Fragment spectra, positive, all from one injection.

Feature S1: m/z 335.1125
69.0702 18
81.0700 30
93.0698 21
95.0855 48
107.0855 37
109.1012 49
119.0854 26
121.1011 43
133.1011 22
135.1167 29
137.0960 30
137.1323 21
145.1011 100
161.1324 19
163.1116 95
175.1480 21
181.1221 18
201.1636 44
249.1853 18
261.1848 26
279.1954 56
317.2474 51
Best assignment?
Likely formula C17H18O7 ([M+H]+, ion C17H19O7+). A better scan would help confirm this. (p = 0.73). Eluted at 349 s.

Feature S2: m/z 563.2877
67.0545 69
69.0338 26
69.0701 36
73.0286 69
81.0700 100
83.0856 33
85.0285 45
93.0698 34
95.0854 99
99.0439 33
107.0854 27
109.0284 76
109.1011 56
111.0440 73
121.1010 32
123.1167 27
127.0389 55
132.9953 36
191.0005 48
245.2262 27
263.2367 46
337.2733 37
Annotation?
Tentative formulas, best first: C27H47O10S+ (score 0.69, explains 100%). Under C27H47O10S+: fragment formulas: 111.0440 C6H7O2+, 109.0284 C6H5O2+, 95.0854 C7H11+, 81.0700 C6H9+, 73.0286 C3H5O2+, 67.0545 C5H7+. Eluted at 349 s.

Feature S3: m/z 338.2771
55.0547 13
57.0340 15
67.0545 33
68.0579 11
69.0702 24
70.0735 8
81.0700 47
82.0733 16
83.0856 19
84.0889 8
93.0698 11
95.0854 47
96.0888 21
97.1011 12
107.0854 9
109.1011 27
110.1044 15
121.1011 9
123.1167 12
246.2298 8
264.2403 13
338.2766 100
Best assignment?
Tentatively the lipid MG O-18:4 (C21H36O3, [M+H]+). What was isolated is the M+1 isotope of that ion. (p = 0.65). Eluted at 349 s.

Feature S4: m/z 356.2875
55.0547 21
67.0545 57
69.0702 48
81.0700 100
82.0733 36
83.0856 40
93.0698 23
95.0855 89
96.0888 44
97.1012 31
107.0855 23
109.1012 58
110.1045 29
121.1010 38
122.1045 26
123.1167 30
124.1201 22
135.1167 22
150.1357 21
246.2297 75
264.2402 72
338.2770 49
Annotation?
Probably MG 18:2, C21H38O4, as [M+H]+. What was isolated is the M+1 isotope of that ion. (p = 0.78). Eluted at 350 s.

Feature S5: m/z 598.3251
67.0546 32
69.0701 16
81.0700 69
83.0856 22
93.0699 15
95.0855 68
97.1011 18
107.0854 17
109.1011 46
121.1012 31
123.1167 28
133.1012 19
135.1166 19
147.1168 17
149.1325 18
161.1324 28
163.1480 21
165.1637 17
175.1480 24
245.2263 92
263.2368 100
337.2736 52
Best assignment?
Fragment formulas: 337.2736 C21H37O3+, 263.2368 C18H31O+, 245.2263 C18H29+, 109.1011 C8H13+, 95.0855 C7H11+, 81.0700 C6H9+. Tentatively the lipid SQMG 18:2 (C27H48O11S, [M+NH4]+). (p = 0.57). Eluted at 352 s.

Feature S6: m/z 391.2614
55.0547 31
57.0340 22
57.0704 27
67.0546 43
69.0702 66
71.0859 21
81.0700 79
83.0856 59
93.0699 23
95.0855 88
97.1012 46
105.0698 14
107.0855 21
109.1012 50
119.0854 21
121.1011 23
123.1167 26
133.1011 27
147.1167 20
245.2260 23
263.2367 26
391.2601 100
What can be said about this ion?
Low-mass fragments fit 95.0855 C7H11+, 81.0700 C6H9+, 69.0702 C5H9+. Eluted at 354 s.

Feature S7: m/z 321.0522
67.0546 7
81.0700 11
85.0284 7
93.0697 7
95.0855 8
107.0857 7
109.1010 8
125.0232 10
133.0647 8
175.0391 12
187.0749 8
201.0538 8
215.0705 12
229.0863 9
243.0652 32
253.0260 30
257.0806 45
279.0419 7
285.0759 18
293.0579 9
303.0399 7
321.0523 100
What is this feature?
Main product ions: 285.0759 C16H13O5+, 257.0806 C15H13O4+, 253.0260 C12H10ClO4+, 243.0652 C14H11O4+, 215.0705 C13H11O3+, 175.0391 C10H7O3+. Likely formula C16H13ClO5 ([M+H]+, ion C16H14ClO5+). (p = 0.76). Eluted at 354 s.

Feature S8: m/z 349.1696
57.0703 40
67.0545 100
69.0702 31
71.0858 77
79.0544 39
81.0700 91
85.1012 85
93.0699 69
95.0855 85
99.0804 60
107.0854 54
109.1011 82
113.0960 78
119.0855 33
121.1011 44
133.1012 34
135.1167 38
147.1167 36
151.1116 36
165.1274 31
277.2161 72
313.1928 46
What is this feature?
Tentative formulas, best first: C17H25N4O2S+ (score 0.09, explains 90%). Precursor loses HCl to 313.1928. Low-mass fragments fit 85.1012 C6H13+, 81.0700 C6H9+, 67.0545 C5H7+. Eluted at 355 s.

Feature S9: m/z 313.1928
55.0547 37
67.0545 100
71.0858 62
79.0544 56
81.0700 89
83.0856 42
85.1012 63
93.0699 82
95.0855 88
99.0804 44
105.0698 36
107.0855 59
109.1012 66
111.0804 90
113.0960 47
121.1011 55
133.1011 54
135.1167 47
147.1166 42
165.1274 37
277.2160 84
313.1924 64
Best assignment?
Tentative formulas, best first: C17H30O3P+ (score 0.33, explains 94%). Precursor loses HCl to 277.2160. Low-mass fragments fit 111.0804 C7H11O+, 81.0700 C6H9+, 67.0545 C5H7+. Eluted at 355 s.

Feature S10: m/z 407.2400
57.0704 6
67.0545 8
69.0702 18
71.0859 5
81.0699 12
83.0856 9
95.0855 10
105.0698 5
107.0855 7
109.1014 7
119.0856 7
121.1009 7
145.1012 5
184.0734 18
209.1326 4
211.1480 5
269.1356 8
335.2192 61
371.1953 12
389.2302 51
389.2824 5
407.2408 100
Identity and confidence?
Likely formula C21H36O6 ([M+Na]+, ion C21H36NaO6+). (p = 0.72). Eluted at 356 s.

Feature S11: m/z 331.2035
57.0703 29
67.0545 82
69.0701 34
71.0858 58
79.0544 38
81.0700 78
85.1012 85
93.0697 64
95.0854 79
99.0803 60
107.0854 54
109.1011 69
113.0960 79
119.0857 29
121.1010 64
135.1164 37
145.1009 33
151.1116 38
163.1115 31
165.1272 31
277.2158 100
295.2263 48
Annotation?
Tentative formulas, best first: C19H32KO2+ (score 0.16, explains 95%). Precursor loses HCl to 295.2263. Low-mass fragments fit 113.0960 C7H13O+, 85.1012 C6H13+, 67.0545 C5H7+. Eluted at 356 s.

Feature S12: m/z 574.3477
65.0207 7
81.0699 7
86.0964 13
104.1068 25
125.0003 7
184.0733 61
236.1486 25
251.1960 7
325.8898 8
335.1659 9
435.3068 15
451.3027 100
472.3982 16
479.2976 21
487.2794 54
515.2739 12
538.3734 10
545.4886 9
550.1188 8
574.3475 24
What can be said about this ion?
Tentative formulas, best first: C27H54NNaO8P+ (score 0.84, explains 75%). If right, neutral C27H54NO8P, [M+Na]+. Under C27H54NNaO8P+: peaks explained: 487.2794 C23H45NaO7P+, 472.3982 C27H54NO5+, 435.3068 C24H44NaO5+, 236.1486 C10H22NO5+, 104.1068 C5H14NO+, 86.0964 C5H12N+. Precursor loses C3H9N to 515.2739. Eluted at 358 s.

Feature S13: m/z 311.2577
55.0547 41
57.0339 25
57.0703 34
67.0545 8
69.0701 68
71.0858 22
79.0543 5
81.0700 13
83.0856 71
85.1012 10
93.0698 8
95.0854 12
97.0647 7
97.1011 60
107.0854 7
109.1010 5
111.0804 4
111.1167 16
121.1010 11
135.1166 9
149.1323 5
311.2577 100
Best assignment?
Peaks explained: 97.1011 C7H13+, 83.0856 C6H11+, 69.0701 C5H9+. Likely formula C19H36O4 ([M+H-H2O]+, ion C19H35O3+). (p = 0.89). Eluted at 359 s.

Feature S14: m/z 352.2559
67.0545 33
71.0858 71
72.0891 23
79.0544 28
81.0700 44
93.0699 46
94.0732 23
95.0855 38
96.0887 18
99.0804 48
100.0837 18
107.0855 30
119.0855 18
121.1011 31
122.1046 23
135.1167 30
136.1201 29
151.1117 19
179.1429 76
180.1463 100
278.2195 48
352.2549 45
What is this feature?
Composition C21H35O4+; not identified further. What was isolated is the M+1 isotope of that ion. (p = 0.96). Eluted at 360 s.

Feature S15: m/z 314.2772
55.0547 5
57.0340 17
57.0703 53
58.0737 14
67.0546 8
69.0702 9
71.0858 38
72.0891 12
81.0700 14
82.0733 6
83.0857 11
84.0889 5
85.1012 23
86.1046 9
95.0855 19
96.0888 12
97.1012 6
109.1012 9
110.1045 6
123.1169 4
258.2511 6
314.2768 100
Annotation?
Likely formula C19H36O3 ([M+H]+, ion C19H37O3+). What was isolated is the M+1 isotope of that ion. (p = 0.75). Eluted at 361 s.

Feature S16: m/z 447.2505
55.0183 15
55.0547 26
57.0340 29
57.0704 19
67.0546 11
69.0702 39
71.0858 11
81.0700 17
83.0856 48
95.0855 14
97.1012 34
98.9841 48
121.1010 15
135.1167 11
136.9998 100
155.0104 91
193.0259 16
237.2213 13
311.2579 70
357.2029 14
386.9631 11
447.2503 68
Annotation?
Best ion formula, uncertain: C22H40O7P+. Another ion of the same compound would help confirm this. (p = 0.66). Eluted at 363 s.

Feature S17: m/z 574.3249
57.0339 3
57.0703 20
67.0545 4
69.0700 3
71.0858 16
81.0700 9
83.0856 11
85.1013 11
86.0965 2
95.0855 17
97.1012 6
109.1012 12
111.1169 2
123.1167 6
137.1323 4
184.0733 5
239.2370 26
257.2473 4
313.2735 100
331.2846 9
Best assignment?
Fragment formulas: 313.2735 C19H37O3+, 239.2370 C16H31O+, 57.0703 C4H9+. Tentatively the lipid SQMG 16:0 (C25H48O11S, [M+NH4]+). (p = 0.58). Eluted at 366 s.

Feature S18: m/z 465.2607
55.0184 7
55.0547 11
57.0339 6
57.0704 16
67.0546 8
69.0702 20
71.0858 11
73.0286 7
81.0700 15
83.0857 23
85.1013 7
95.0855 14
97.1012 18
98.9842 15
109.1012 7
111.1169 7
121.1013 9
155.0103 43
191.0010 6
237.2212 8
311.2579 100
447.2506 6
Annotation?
Assigned ions: 311.2579 C19H35O3+, 155.0103 C3H8O5P+, 83.0857 C6H11+, 69.0702 C5H9+. Tentatively the lipid LPG 16:1 (C22H43O9P, [M+H-H2O]+). (p = 0.59). Eluted at 366 s.

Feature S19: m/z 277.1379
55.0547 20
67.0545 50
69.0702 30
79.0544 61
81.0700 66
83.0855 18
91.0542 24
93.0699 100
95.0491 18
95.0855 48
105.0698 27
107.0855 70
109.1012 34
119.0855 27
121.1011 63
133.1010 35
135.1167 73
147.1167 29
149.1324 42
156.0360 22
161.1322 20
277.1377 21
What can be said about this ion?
Low-mass fragments fit 107.0855 C8H11+, 93.0699 C7H9+, 81.0700 C6H9+. Eluted at 367 s.

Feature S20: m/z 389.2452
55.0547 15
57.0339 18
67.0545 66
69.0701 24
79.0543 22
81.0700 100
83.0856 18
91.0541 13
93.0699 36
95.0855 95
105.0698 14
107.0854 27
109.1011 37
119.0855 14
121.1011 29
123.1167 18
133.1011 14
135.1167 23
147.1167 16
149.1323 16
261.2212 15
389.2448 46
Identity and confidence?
Tentative formulas, best first: C20H38O5P+ (score 0.23, explains 100%). Low-mass fragments fit 95.0855 C7H11+, 81.0700 C6H9+, 67.0545 C5H7+. Eluted at 368 s.

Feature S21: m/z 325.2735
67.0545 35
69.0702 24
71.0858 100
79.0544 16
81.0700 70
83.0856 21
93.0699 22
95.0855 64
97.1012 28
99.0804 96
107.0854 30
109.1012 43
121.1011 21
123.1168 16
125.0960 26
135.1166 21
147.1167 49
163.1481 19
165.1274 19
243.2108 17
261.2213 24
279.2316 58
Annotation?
Assigned ions: 99.0804 C6H11O+, 95.0855 C7H11+, 81.0700 C6H9+, 71.0858 C5H11+. Likely formula C20H36O3 ([M+H]+, ion C20H37O3+). Likely class: Fatty Acyls. (p = 0.94). Eluted at 371 s.

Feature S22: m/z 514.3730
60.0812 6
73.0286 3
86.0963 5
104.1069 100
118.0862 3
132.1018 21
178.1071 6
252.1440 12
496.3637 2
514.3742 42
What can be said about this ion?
Fragments: 252.1440 C10H22NO6+, 178.1071 C7H16NO4+, 132.1018 C6H14NO2+, 104.1069 C5H14NO+, 86.0963 C5H12N+, 60.0812 C3H10N+. [M+H]+ of C28H51NO7; a weak lead is LDGCC 18:2, CCCCCC=CCC=CCCCCCCCC(=O)OCC(O)COC(OCC[N+](C)(C)C)C(=O)[O-] or something close to it. (p = 0.53). Eluted at 376 s.
Ranked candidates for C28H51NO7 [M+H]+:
- 0.53 LDGCC 18:2, CCCCCC=CCC=CCCCCCCCC(=O)OCC(O)COC(OCC[N+](C)(C)C)C(=O)[O-]
- 0.47 none of these

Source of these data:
Source given for the study: environmental samples
Acquired on: Q Exactive
Method: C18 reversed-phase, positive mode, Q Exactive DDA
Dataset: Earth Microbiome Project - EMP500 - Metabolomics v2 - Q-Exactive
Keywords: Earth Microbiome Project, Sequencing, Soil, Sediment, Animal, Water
